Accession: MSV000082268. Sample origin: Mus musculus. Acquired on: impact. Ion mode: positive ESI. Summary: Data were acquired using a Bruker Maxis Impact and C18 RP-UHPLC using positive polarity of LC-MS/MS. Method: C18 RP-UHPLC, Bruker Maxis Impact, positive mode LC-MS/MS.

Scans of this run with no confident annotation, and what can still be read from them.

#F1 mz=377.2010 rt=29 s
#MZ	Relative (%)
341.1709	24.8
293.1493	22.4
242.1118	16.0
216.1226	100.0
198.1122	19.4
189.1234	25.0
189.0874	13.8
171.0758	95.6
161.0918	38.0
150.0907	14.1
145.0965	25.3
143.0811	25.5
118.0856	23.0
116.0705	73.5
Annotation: Fragments: 216.1226 C10H18NO4+, 171.0758 C7H11N2O3+, 161.0918 C6H13N2O3+, 116.0705 C5H10NO2+. Ion formula probably C15H29N4O7+. (p = 0.66).
Chance of each structure for C15H28N4O7 [M+H]+: 0.15 CC(NC(=O)C(NC(=O)C(N)CO)C(C)O)C(=O)NC(C(=O)O)C(C)C (in silico); 0.85 none of these

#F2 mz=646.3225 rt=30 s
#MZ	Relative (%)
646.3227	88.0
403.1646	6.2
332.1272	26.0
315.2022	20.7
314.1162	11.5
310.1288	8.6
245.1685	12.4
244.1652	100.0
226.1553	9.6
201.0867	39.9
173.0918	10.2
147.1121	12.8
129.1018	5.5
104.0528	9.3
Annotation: Assigned ions: 244.1652 C11H22N3O3+, 173.0918 C7H13N2O3+, 147.1121 C6H15N2O2+, 129.1018 C6H13N2O+, 104.0528 C4H10NS+. [M+H]+ of C27H47N7O9S; probably CSCCC(NC(=O)C(C)NC(=O)C(N)CCC(=O)O)C(=O)NC(C)C(=O)N1CCCC1C(=O)NC(CCCCN)C(=O)O or a near isomer. Class: Polypeptides. (p = 0.72).
Chance of each structure for C27H47N7O9S [M+H]+: 0.72 CSCCC(NC(=O)C(C)NC(=O)C(N)CCC(=O)O)C(=O)NC(C)C(=O)N1CCCC1C(=O)NC(CCCCN)C(=O)O; 0.28 none of these

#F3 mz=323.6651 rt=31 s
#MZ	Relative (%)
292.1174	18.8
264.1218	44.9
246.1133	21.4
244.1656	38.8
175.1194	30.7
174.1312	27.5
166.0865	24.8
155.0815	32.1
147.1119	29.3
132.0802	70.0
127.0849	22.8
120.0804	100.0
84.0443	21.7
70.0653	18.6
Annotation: Low-mass fragments fit 120.0804 C8H10N+, 84.0443 C4H6NO+, 70.0653 C4H8N+. Commonly read as 120.0804 (phenylalanine immonium), 84.0443 (glutamate or glutamine fragment), 70.0653 (proline immonium), though other structures fit.

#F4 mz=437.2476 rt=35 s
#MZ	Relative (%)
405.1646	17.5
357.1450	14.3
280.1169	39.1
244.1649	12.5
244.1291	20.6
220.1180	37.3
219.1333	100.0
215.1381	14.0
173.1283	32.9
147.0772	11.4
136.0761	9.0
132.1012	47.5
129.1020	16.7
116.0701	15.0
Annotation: Low-mass fragments fit 116.0701 C5H10NO2+.

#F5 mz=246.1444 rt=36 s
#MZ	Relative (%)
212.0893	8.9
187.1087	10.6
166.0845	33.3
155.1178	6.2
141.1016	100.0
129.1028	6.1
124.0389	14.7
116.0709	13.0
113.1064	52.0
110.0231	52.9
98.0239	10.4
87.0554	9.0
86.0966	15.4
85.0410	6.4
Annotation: Peaks explained: 166.0845 C9H12NO2+, 141.1016 C7H13N2O+, 113.1064 C6H13N2+, 110.0231 C5H4NO2+. Tentatively Asn-Leu, CC(C)CC(NC(=O)C(N)CC(N)=O)C(=O)O or a related isomer (C10H19N3O4, [M+H]+). Class: Carboxylic acids and derivatives. (p = 0.64).
Chance of each structure for C10H19N3O4 [M+H]+: 0.64 Asn-Leu, CC(C)CC(NC(=O)C(N)CC(N)=O)C(=O)O; 0.04 Asparaginyl-Isoleucine, CCC(C)C(NC(=O)C(N)CC(N)=O)C(=O)O; 0.32 none of these

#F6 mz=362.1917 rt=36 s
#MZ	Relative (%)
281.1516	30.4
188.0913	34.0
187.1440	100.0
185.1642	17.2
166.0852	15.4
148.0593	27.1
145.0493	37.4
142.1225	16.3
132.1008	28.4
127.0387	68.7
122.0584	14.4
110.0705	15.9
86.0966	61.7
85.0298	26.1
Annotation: Ion C15H28N3O7+, likely [M+H]+ of C15H27N3O7; structure open. Class: Polypeptides. A better scan would help confirm this. (p = 0.85)

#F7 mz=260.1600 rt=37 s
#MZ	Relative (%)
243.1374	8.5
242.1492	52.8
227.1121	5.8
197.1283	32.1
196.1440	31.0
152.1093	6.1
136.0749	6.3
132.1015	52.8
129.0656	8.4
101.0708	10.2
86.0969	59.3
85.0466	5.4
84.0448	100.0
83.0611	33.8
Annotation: Losses from the precursor: H2O to 242.1492, CH2O2 + H2O to 196.1440. Main product ions: 242.1492 C11H20N3O3+, 86.0969 C5H12N+, 84.0448 C4H6NO+. Tentatively Gln-Leu, CC(C)CC(NC(=O)C(N)CCC(N)=O)C(=O)O or a related isomer (C11H21N3O4, [M+H]+). Class: Carboxylic acids and derivatives. (p = 0.55).
Chance of each structure for C11H21N3O4 [M+H]+: 0.55 Gln-Leu, CC(C)CC(NC(=O)C(N)CCC(N)=O)C(=O)O; 0.05 Gln-Ile, CCC(C)C(NC(=O)C(N)CCC(N)=O)C(=O)O; 0.40 none of these

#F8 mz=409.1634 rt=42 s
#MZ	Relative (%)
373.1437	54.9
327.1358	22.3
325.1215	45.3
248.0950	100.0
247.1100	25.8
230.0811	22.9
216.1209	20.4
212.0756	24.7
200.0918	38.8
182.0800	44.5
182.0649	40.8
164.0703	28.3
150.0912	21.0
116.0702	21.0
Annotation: Losses from the precursor: 2 H2O to 373.1437, C6H10O5 to 247.1100. Low-mass fragments fit 116.0702 C5H10NO2+. Formula candidates: C16H29N2O8S+ (97% of fragment height).

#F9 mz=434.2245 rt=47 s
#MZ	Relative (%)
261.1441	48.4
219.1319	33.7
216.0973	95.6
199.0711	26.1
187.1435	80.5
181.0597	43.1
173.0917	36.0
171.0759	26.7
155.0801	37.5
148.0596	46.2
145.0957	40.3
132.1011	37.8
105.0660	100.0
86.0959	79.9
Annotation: Assigned ions: 261.1441 C11H21N2O5+, 216.0973 C8H14N3O4+, 187.1435 C9H19N2O2+, 181.0597 C8H9N2O3+, 105.0660 C3H9N2O2+, 86.0959 C5H12N+. Ion C17H32N5O8+, likely [M+H]+ of C17H31N5O8; structure open. Class: Polypeptides. (p = 0.89)

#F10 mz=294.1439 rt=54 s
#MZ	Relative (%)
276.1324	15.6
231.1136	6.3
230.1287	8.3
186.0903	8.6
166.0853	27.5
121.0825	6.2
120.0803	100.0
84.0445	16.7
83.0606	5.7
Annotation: Losses from the precursor: H2O to 276.1324. Peaks explained: 166.0853 C9H12NO2+, 120.0803 C8H10N+, 84.0445 C4H6NO+. [M+H]+ of C14H19N3O4; probably Gln-Phe, NC(=O)CCC(N)C(=O)NC(Cc1ccccc1)C(=O)O or a near isomer. Class: Carboxylic acids and derivatives. (p = 0.75).
Chance of each structure for C14H19N3O4 [M+H]+: 0.75 Gln-Phe, NC(=O)CCC(N)C(=O)NC(Cc1ccccc1)C(=O)O; 0.25 none of these

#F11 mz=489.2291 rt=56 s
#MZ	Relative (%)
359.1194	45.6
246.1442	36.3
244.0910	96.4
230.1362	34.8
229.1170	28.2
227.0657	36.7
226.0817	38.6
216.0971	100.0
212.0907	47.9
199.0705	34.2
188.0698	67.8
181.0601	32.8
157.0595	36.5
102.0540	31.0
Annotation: Fragment formulas: 244.0910 C9H14N3O5+, 216.0971 C8H14N3O4+. Tentatively CCC(C)C(NC(=O)C(CC(N)=O)NC(=O)C(CCC(=O)O)NC(=O)C(N)CC(N)=O)C(=O)O or a related isomer (C19H32N6O9, [M+H]+). (p = 0.52).
Chance of each structure for C19H32N6O9 [M+H]+: 0.25 CCC(C)C(NC(=O)C(CC(N)=O)NC(=O)C(CCC(=O)O)NC(=O)C(N)CC(N)=O)C(=O)O; 0.08 CC(C)CC(NC(=O)C(CC(N)=O)NC(=O)C(CCC(=O)O)NC(=O)C(N)CC(N)=O)C(=O)O (in silico); 0.67 none of these

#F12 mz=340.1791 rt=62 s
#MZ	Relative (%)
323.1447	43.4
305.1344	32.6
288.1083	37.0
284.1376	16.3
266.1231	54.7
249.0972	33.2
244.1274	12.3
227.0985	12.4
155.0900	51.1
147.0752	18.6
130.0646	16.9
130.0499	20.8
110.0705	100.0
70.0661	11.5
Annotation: Likely metal adduct ion. (p = 0.62)

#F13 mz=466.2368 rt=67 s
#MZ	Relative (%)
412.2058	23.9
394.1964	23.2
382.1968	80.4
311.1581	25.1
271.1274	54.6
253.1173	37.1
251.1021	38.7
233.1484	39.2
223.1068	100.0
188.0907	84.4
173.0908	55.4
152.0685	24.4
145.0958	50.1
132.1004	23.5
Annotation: Losses from the precursor: 3 H2O to 412.2058.

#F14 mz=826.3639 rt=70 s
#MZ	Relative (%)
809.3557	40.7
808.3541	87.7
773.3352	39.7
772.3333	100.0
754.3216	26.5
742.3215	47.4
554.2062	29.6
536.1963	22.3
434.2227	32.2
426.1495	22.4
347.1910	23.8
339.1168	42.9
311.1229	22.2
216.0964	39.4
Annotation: Losses from the precursor: H2O to 808.3541, 3 H2O to 772.3333.

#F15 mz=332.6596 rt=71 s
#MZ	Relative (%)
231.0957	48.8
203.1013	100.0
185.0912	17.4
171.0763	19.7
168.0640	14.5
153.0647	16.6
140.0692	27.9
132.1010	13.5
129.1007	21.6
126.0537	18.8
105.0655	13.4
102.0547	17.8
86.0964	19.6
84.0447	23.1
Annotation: Low-mass fragments fit 102.0547 C4H8NO2+, 86.0964 C5H12N+, 84.0447 C4H6NO+. Commonly read as 86.0964 (leucine or isoleucine immonium), 84.0447 (glutamate or glutamine fragment), though other structures fit.

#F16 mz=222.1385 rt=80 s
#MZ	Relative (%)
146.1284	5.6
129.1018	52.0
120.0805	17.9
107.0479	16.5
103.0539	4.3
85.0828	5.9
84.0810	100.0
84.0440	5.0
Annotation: Low-mass fragments fit 146.1284 C6H16N3O+, 84.0810 C5H10N+. Commonly read as 84.0810 (lysine or pipecolate immonium), though other structures fit.

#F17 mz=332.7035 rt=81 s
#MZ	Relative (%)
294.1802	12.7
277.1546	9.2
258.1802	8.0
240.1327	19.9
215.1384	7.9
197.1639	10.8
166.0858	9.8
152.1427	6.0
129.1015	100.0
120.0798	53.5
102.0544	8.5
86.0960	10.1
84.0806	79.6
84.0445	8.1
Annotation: Low-mass fragments fit 102.0544 C4H8NO2+, 86.0960 C5H12N+, 84.0806 C5H10N+, 84.0445 C4H6NO+. Commonly read as 84.0806 (lysine or pipecolate immonium), though other structures fit.

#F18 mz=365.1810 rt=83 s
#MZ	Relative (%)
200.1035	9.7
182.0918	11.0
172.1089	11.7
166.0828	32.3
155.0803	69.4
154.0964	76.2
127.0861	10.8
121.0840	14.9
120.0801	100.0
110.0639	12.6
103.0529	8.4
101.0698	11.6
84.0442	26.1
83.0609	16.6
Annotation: [M+H]+ of C17H24N4O5; probably Gln-Ala-Phe, CC(NC(=O)C(N)CCC(N)=O)C(=O)NC(Cc1ccccc1)C(=O)O or a near isomer. Class: Polypeptides. (p = 0.73).
Chance of each structure for C17H24N4O5 [M+H]+: 0.73 Gln-Ala-Phe, CC(NC(=O)C(N)CCC(N)=O)C(=O)NC(Cc1ccccc1)C(=O)O; 0.27 none of these

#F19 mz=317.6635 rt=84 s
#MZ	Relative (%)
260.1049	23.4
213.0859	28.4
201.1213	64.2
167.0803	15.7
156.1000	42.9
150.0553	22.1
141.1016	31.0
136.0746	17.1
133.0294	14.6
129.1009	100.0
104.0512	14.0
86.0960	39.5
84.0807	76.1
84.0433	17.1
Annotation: Low-mass fragments fit 86.0960 C5H12N+, 84.0807 C5H10N+. Commonly read as 86.0960 (leucine or isoleucine immonium), 84.0807 (lysine or pipecolate immonium), though other structures fit.

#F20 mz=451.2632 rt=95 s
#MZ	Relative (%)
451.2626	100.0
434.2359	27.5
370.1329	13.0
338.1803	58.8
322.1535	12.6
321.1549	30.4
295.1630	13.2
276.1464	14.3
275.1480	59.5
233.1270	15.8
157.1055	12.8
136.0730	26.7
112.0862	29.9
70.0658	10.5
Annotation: Losses from the precursor: NH3 to 434.2359. Fragments: 434.2359 C21H32N5O5+, 338.1803 C15H24N5O4+, 295.1630 C15H23N2O4+, 275.1480 C14H19N4O2+, 233.1270 C13H17N2O2+, 112.0862 C5H10N3+. Tentatively Arg-Tyr-Ile, CCC(C)C(NC(=O)C(Cc1ccc(O)cc1)NC(=O)C(N)CCCN=C(N)N)C(=O)O or a related isomer (C21H34N6O5, [M+H]+). Class: Polypeptides. (p = 0.51).
Chance of each structure for C21H34N6O5 [M+H]+: 0.05 Arg-Tyr-Ile, CCC(C)C(NC(=O)C(Cc1ccc(O)cc1)NC(=O)C(N)CCCN=C(N)N)C(=O)O; 0.05 Arg-Tyr-Leu, CC(C)CC(NC(=O)C(Cc1ccc(O)cc1)NC(=O)C(N)CCCN=C(N)N)C(=O)O; 0.90 none of these

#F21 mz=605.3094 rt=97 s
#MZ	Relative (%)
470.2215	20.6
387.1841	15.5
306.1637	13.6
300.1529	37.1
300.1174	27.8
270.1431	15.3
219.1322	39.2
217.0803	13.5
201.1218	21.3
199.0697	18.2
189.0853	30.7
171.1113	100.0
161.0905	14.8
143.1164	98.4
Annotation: Assigned ions: 171.1113 C8H15N2O2+, 143.1164 C7H15N2O+. Ion C25H45N6O11+, likely [M+H]+ of C25H44N6O11; structure open. (p = 0.84)

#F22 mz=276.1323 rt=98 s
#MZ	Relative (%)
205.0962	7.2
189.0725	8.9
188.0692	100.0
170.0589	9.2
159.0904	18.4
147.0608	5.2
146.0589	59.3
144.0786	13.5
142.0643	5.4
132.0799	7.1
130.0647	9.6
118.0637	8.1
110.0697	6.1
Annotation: Assigned ions: 188.0692 C11H10NO2+, 146.0589 C9H8NO+. [M+H]+ of C14H17N3O3; probably Alanyl-tryptophan, CC(N)C(=O)NC(Cc1c[nH]c2ccccc12)C(=O)O or a near isomer. Class: Carboxylic acids and derivatives. (p = 0.71).
Chance of each structure for C14H17N3O3 [M+H]+: 0.71 Alanyl-tryptophan, CC(N)C(=O)NC(Cc1c[nH]c2ccccc12)C(=O)O; 0.29 none of these

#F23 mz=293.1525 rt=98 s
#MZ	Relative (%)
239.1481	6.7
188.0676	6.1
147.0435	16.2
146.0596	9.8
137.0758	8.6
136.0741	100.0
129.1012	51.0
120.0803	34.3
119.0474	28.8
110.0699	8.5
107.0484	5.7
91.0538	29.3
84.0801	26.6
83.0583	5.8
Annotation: Low-mass fragments fit 120.0803 C8H10N+, 91.0538 C7H7+, 84.0801 C5H10N+. Commonly read as 120.0803 (phenylalanine immonium), 91.0538 (benzyl or tropylium), 84.0801 (lysine or pipecolate immonium), though other structures fit.

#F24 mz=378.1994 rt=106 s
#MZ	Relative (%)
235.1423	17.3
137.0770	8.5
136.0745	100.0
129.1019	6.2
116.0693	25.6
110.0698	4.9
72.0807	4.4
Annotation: Peaks explained: 235.1423 C13H19N2O2+, 136.0745 C8H10NO+, 129.1019 C6H13N2O+, 116.0693 C5H10NO2+. [M+H]+ of C19H27N3O5; probably Tyr-Val-Pro, CC(C)C(NC(=O)C(N)Cc1ccc(O)cc1)C(=O)N1CCCC1C(=O)O or a near isomer. (p = 0.77).
Chance of each structure for C19H27N3O5 [M+H]+: 0.77 Tyr-Val-Pro, CC(C)C(NC(=O)C(N)Cc1ccc(O)cc1)C(=O)N1CCCC1C(=O)O; 0.23 none of these

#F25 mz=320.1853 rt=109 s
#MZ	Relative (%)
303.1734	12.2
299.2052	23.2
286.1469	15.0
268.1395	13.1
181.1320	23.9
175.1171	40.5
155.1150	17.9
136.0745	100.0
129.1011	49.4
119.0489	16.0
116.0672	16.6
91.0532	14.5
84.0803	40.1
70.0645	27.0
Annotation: Low-mass fragments fit 84.0803 C5H10N+, 70.0645 C4H8N+. Commonly read as 84.0803 (lysine or pipecolate immonium), 70.0645 (proline immonium), though other structures fit.

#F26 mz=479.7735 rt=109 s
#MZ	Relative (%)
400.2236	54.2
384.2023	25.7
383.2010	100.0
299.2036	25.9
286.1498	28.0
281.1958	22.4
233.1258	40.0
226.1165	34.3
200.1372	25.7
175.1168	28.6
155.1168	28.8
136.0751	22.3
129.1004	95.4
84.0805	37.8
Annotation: Low-mass fragments fit 84.0805 C5H10N+. Commonly read as 84.0805 (lysine or pipecolate immonium), though other structures fit.

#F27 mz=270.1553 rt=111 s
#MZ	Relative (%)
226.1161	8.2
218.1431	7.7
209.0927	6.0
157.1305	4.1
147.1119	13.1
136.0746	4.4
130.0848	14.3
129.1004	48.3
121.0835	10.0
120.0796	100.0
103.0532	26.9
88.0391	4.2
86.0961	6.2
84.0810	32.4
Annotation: Low-mass fragments fit 86.0961 C5H12N+, 84.0810 C5H10N+. Commonly read as 84.0810 (lysine or pipecolate immonium), though other structures fit.

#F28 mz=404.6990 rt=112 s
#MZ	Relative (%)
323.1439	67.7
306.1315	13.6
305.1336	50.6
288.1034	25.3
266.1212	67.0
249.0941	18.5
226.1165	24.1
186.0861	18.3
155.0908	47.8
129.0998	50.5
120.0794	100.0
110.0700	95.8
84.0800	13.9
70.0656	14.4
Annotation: Low-mass fragments fit 84.0800 C5H10N+, 70.0656 C4H8N+.

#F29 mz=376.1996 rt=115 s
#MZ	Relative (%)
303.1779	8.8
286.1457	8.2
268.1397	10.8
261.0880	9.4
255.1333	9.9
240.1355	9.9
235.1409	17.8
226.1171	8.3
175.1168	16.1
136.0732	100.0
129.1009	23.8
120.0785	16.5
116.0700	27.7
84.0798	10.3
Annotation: Low-mass fragments fit 116.0700 C5H10NO2+, 84.0798 C5H10N+.
